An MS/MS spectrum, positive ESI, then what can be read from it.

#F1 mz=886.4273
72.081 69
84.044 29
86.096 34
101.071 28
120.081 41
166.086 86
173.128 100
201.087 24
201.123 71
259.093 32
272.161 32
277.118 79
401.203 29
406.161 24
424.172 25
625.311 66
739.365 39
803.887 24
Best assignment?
Small ions: 173.128 C8H17N2O2+, 120.081 C8H10N+, 101.071 C4H9N2O+, 86.096 C5H12N+, 84.044 C4H6NO+, 72.081 C4H10N+. Commonly read as 120.081 (phenylalanine immonium), 86.096 (leucine or isoleucine immonium), 84.044 (glutamate or glutamine fragment), though other structures fit. No confident formula. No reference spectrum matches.
